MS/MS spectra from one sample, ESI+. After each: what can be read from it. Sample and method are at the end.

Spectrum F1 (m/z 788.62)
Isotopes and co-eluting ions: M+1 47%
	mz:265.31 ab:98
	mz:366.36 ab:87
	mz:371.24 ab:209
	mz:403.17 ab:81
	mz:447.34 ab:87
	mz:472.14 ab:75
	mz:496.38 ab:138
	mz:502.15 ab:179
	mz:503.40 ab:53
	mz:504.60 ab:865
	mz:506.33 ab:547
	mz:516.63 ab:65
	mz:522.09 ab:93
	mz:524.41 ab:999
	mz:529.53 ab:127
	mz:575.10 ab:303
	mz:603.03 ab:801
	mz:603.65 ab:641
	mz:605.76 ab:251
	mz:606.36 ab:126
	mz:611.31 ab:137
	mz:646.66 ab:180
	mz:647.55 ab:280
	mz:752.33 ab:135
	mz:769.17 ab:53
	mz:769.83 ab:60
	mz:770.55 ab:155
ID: Ion formula probably C44H87NO8P+. This spectrum alone may not be enough to confirm it. Eluted at 2673 s. CE 35.

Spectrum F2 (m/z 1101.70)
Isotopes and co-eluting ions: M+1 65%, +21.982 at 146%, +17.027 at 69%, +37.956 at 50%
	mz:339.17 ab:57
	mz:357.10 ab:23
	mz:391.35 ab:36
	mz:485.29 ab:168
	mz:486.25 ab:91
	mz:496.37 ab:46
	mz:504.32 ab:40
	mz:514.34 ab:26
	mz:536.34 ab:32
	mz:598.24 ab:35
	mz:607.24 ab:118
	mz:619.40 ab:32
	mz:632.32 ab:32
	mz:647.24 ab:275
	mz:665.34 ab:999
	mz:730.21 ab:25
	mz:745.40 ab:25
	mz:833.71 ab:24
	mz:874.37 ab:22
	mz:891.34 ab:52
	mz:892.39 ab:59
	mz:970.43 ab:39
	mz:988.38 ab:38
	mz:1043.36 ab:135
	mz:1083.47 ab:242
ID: [M+H]+ of C60H92N8O11; probably Aureobasidin A, CCC(C)C1NC(=O)C2CCCN2C(=O)C(Cc2ccccc2)N(C)C(=O)C(Cc2ccccc2)NC(=O)C(C(C)C)N(C)C(=O)C(C(C)CC)OC(=O)C(C(C)(C)O)N(C)C(=O)C(CC(C)C)NC(=O)C(C(C)C)N(C)C1=O or a near isomer. This scan alone may not settle the call. Confidence 0.71. Eluted at 2673 s. CE 35.
Structure candidates for C60H92N8O11 [M+H]+, most likely first: Aureobasidin A, CCC(C)C1NC(=O)C2CCCN2C(=O)C(Cc2ccccc2)N(C)C(=O)C(Cc2ccccc2)NC(=O)C(C(C)C)N(C)C(=O)C(C(C)CC)OC(=O)C(C(C)(C)O)N(C)C(=O)C(CC(C)C)NC(=O)C(C(C)C)N(C)C1=O: 23%; CCC(C)C1OC(=O)C(C(C)(C)O)N(C)C(=O)C(CC(C)C)NC(=O)C(C(C)C)N(C)C(=O)C(CC(C)C)NC(=O)C2CCCN2C(=O)C(Cc2ccccc2)N(C)C(=O)C(Cc2ccccc2)NC(=O)C(C(C)C)N(C)C1=O: 4%; not listed: 73%

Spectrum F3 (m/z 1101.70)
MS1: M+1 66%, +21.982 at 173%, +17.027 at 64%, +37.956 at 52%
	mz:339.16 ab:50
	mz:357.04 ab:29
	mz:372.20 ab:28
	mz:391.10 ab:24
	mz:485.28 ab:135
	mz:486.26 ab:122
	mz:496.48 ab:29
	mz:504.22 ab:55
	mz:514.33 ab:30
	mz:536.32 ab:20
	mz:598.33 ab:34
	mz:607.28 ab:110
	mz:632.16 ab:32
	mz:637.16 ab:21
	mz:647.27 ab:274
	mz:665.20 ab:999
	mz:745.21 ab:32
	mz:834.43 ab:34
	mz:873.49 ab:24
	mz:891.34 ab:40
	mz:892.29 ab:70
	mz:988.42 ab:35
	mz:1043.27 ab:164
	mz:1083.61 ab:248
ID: [M+H]+ of C60H92N8O11; probably Aureobasidin A, CCC(C)C1NC(=O)C2CCCN2C(=O)C(Cc2ccccc2)N(C)C(=O)C(Cc2ccccc2)NC(=O)C(C(C)C)N(C)C(=O)C(C(C)CC)OC(=O)C(C(C)(C)O)N(C)C(=O)C(CC(C)C)NC(=O)C(C(C)C)N(C)C1=O or a near isomer. This scan alone may not settle the call. Confidence 0.71. Eluted at 2676 s. CE 35.
Structure candidates for C60H92N8O11 [M+H]+, most likely first: Aureobasidin A, CCC(C)C1NC(=O)C2CCCN2C(=O)C(Cc2ccccc2)N(C)C(=O)C(Cc2ccccc2)NC(=O)C(C(C)C)N(C)C(=O)C(C(C)CC)OC(=O)C(C(C)(C)O)N(C)C(=O)C(CC(C)C)NC(=O)C(C(C)C)N(C)C1=O: 23%; CCC(C)C1OC(=O)C(C(C)(C)O)N(C)C(=O)C(CC(C)C)NC(=O)C(C(C)C)N(C)C(=O)C(CC(C)C)NC(=O)C2CCCN2C(=O)C(Cc2ccccc2)N(C)C(=O)C(Cc2ccccc2)NC(=O)C(C(C)C)N(C)C1=O: 4%; not listed: 73%

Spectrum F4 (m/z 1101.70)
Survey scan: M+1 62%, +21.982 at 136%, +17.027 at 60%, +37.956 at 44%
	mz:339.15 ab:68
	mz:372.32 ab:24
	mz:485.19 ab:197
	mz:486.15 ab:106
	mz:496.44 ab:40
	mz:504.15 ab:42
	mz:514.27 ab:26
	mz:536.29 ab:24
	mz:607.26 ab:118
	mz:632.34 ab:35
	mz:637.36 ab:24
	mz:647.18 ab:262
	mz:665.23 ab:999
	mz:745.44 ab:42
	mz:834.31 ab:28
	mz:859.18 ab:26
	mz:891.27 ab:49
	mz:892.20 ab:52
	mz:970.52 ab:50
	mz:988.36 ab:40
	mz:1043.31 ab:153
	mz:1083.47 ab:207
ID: [M+H]+ of C60H92N8O11; probably Aureobasidin A, CCC(C)C1NC(=O)C2CCCN2C(=O)C(Cc2ccccc2)N(C)C(=O)C(Cc2ccccc2)NC(=O)C(C(C)C)N(C)C(=O)C(C(C)CC)OC(=O)C(C(C)(C)O)N(C)C(=O)C(CC(C)C)NC(=O)C(C(C)C)N(C)C1=O or a near isomer. This scan alone may not settle the call. Confidence 0.71. Eluted at 2677 s. CE 35.
Structure candidates for C60H92N8O11 [M+H]+, most likely first: Aureobasidin A, CCC(C)C1NC(=O)C2CCCN2C(=O)C(Cc2ccccc2)N(C)C(=O)C(Cc2ccccc2)NC(=O)C(C(C)C)N(C)C(=O)C(C(C)CC)OC(=O)C(C(C)(C)O)N(C)C(=O)C(CC(C)C)NC(=O)C(C(C)C)N(C)C1=O: 23%; CCC(C)C1OC(=O)C(C(C)(C)O)N(C)C(=O)C(CC(C)C)NC(=O)C(C(C)C)N(C)C(=O)C(CC(C)C)NC(=O)C2CCCN2C(=O)C(Cc2ccccc2)N(C)C(=O)C(Cc2ccccc2)NC(=O)C(C(C)C)N(C)C1=O: 4%; not listed: 73%

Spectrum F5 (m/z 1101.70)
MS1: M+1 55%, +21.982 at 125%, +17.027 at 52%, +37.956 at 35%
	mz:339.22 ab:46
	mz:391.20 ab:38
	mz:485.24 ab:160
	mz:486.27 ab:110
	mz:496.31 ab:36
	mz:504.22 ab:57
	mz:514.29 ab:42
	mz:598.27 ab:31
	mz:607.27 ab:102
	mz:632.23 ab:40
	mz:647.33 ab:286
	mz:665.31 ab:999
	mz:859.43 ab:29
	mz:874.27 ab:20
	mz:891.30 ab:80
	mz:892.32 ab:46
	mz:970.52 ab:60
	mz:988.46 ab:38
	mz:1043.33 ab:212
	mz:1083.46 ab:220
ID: [M+H]+ of C60H92N8O11; probably Aureobasidin A, CCC(C)C1NC(=O)C2CCCN2C(=O)C(Cc2ccccc2)N(C)C(=O)C(Cc2ccccc2)NC(=O)C(C(C)C)N(C)C(=O)C(C(C)CC)OC(=O)C(C(C)(C)O)N(C)C(=O)C(CC(C)C)NC(=O)C(C(C)C)N(C)C1=O or a near isomer. This scan alone may not settle the call. Confidence 0.71. Eluted at 2679 s. CE 35.
Structure candidates for C60H92N8O11 [M+H]+, most likely first: Aureobasidin A, CCC(C)C1NC(=O)C2CCCN2C(=O)C(Cc2ccccc2)N(C)C(=O)C(Cc2ccccc2)NC(=O)C(C(C)C)N(C)C(=O)C(C(C)CC)OC(=O)C(C(C)(C)O)N(C)C(=O)C(CC(C)C)NC(=O)C(C(C)C)N(C)C1=O: 23%; CCC(C)C1OC(=O)C(C(C)(C)O)N(C)C(=O)C(CC(C)C)NC(=O)C(C(C)C)N(C)C(=O)C(CC(C)C)NC(=O)C2CCCN2C(=O)C(Cc2ccccc2)N(C)C(=O)C(Cc2ccccc2)NC(=O)C(C(C)C)N(C)C1=O: 4%; not listed: 73%

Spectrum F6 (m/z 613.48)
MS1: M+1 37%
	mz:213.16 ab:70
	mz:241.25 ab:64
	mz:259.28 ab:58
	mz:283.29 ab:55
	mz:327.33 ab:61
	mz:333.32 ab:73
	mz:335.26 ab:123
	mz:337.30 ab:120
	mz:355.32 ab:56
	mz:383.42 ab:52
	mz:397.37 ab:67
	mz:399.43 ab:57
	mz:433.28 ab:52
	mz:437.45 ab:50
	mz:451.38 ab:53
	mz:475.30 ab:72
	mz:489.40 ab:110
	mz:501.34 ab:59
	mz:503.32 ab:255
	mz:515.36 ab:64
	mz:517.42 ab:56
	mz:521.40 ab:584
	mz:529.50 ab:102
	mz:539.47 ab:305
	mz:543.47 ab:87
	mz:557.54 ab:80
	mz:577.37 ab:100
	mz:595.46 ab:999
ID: Ion formula probably C39H65O5+. This spectrum alone may not be enough to confirm it. Eluted at 2687 s. CE 35.

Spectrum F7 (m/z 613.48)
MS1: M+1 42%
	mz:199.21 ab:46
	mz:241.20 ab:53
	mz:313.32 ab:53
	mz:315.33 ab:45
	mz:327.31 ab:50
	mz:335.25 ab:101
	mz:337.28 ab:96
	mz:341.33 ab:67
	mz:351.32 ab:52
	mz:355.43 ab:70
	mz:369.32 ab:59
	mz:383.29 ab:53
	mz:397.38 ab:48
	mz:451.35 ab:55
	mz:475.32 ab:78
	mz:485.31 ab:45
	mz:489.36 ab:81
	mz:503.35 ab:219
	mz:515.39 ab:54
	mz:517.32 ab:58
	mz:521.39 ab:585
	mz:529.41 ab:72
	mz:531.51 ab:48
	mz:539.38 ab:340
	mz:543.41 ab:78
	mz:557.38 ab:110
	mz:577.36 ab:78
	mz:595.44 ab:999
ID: Ion formula probably C39H65O5+. This spectrum alone may not be enough to confirm it. Eluted at 2689 s. CE 35.

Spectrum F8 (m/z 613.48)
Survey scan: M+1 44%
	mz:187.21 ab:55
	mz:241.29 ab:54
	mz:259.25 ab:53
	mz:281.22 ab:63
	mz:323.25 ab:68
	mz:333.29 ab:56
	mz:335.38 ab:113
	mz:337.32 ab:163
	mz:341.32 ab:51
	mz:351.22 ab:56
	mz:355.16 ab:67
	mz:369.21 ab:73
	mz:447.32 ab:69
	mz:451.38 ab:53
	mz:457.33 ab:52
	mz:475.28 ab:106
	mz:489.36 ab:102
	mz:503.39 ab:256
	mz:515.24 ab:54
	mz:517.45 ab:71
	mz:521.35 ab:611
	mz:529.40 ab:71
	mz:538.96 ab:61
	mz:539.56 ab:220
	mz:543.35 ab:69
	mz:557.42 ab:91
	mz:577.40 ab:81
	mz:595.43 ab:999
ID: Ion formula probably C39H65O5+. This spectrum alone may not be enough to confirm it. Eluted at 2691 s. CE 35.

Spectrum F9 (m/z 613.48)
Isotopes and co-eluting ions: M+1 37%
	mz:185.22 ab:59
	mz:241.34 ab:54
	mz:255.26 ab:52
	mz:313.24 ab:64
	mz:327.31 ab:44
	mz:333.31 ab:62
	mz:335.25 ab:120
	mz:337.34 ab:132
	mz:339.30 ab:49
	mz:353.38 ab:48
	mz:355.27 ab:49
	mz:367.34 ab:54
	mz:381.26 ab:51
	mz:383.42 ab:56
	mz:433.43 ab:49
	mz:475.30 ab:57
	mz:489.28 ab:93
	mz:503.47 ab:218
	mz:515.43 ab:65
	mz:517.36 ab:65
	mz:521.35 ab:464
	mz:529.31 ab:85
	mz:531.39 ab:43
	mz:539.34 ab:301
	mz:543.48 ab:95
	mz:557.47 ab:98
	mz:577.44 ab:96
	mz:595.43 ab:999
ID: Ion formula probably C39H65O5+. This spectrum alone may not be enough to confirm it. Eluted at 2695 s. CE 35.

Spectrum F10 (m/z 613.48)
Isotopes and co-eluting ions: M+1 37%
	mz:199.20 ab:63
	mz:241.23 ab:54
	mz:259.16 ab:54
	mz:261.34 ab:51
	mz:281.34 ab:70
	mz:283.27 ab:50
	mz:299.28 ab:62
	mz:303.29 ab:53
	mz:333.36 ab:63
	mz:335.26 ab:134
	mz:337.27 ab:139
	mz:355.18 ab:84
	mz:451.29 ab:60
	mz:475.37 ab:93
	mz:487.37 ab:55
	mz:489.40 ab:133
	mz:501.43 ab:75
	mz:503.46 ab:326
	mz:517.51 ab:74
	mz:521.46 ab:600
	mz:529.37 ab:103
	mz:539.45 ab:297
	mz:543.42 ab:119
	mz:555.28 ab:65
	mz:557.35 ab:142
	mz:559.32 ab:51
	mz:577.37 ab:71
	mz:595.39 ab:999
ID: Ion formula probably C39H65O5+. This spectrum alone may not be enough to confirm it. Confidence 0.74. Eluted at 2697 s. CE 35.

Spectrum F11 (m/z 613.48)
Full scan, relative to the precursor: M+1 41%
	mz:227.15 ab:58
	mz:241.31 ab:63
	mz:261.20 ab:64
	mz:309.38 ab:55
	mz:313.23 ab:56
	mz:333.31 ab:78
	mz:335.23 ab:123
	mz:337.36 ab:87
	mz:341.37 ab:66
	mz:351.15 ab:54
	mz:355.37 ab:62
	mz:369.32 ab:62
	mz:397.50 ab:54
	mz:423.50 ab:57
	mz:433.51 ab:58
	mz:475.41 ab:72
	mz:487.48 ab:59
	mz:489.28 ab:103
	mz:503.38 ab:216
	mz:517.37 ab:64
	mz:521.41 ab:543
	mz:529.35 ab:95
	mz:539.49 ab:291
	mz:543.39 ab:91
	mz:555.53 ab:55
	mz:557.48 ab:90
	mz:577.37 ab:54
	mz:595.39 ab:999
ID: Ion formula probably C39H65O5+. This spectrum alone may not be enough to confirm it. Eluted at 2703 s. CE 35.

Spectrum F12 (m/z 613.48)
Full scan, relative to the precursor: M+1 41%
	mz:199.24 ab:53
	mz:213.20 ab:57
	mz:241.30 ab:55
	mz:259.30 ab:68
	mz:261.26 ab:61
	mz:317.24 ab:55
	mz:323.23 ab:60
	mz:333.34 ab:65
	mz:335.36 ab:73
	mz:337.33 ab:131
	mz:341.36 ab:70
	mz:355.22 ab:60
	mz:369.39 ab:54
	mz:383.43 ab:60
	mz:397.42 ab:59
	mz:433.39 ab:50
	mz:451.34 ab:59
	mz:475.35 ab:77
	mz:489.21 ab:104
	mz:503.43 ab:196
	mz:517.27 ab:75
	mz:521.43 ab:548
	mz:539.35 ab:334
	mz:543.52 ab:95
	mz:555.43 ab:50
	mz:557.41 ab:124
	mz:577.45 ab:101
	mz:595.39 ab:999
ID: Ion formula probably C39H65O5+. This spectrum alone may not be enough to confirm it. Eluted at 2718 s. CE 35.

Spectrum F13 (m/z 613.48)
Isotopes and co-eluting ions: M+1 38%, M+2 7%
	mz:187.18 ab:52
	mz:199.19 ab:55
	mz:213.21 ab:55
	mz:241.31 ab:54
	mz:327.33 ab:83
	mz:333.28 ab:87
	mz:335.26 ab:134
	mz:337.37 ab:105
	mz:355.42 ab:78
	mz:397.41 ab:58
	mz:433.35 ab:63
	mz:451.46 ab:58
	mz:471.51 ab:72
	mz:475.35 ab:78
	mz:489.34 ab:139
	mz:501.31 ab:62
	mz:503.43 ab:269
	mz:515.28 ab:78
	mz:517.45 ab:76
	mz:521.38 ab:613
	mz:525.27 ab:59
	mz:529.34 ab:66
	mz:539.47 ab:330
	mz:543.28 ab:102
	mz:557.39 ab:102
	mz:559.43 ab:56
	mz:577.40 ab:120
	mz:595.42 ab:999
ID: Ion formula probably C39H65O5+. This spectrum alone may not be enough to confirm it. Eluted at 2719 s. CE 35.

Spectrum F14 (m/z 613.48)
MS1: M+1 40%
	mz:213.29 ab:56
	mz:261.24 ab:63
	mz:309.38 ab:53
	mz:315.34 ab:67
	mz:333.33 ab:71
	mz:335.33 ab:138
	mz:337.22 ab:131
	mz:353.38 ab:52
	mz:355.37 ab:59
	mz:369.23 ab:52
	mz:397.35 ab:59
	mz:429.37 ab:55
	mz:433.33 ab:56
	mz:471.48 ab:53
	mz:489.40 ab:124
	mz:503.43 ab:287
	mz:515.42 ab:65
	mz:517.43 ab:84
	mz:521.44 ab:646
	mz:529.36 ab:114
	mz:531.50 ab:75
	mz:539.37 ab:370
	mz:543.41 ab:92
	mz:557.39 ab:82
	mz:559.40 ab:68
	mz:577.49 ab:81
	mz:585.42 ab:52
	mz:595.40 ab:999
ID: Ion formula probably C39H65O5+. This spectrum alone may not be enough to confirm it. Eluted at 2721 s. CE 35.

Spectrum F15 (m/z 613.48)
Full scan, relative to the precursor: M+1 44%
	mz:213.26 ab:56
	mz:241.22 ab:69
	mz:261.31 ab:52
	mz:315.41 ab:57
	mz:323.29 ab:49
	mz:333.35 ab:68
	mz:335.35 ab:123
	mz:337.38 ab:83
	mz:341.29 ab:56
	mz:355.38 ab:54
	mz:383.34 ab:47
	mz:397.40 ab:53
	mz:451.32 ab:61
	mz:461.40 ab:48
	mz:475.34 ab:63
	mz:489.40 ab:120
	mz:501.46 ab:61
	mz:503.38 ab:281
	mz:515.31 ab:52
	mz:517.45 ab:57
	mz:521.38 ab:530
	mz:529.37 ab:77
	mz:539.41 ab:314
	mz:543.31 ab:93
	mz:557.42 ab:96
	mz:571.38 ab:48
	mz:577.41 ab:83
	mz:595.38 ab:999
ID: Ion formula probably C39H65O5+. This spectrum alone may not be enough to confirm it. Eluted at 2723 s. CE 35.

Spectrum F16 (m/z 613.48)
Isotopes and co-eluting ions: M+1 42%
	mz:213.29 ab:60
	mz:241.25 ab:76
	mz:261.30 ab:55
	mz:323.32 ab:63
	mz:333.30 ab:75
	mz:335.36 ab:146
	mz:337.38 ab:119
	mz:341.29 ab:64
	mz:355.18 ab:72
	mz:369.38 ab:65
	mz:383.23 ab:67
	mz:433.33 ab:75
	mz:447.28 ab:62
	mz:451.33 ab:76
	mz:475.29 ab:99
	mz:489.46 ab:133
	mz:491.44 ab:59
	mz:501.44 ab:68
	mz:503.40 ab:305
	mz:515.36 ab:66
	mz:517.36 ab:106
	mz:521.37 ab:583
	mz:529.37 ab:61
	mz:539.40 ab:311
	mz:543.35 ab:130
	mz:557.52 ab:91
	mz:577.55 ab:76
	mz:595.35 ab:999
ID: Ion formula probably C39H65O5+. This spectrum alone may not be enough to confirm it. Eluted at 2725 s. CE 35.

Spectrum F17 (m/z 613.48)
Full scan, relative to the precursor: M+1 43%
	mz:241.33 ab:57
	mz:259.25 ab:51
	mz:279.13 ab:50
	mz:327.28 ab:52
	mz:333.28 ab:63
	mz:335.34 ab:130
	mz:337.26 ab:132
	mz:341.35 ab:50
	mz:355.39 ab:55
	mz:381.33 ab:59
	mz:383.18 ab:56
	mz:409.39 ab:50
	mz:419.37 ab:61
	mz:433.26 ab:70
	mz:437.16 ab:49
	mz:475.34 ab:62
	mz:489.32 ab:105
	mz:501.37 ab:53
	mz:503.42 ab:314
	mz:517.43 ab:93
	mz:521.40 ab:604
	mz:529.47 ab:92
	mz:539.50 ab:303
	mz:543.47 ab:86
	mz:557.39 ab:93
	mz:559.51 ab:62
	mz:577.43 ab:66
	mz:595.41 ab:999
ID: Ion formula probably C39H65O5+. This spectrum alone may not be enough to confirm it. Eluted at 2727 s. CE 35.

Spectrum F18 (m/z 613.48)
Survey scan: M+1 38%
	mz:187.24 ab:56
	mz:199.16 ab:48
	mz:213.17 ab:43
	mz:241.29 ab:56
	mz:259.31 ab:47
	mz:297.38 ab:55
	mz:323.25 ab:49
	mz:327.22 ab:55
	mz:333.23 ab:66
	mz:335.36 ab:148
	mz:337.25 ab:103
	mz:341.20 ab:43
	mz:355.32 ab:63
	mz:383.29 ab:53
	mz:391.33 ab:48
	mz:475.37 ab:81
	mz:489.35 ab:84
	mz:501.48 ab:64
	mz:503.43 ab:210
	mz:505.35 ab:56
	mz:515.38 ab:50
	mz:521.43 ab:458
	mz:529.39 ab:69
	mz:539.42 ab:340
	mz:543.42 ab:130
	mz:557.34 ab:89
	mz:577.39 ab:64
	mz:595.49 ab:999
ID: Ion formula probably C39H65O5+. This spectrum alone may not be enough to confirm it. Eluted at 2729 s. CE 35.

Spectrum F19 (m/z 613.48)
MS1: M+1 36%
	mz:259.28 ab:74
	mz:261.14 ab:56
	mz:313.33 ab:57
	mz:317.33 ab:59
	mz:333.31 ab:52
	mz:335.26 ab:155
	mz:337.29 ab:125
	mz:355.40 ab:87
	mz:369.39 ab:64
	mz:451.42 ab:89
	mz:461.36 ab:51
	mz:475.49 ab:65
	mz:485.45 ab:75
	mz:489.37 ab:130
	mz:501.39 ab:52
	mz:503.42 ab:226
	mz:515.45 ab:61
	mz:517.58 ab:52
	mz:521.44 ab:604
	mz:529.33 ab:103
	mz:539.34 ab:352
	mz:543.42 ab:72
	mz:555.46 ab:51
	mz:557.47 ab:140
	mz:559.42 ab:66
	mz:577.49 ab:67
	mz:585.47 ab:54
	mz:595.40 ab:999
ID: Ion formula probably C39H65O5+. This spectrum alone may not be enough to confirm it. Eluted at 2730 s. CE 35.

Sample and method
Study organism: Spinacia oleracea
Instrument: LTQ-FT (Thermo Fisher Scientific)
This injection: treatment: normal film; tissue: leaf; cultivar: Nihon; organism: Spinacia oleracea
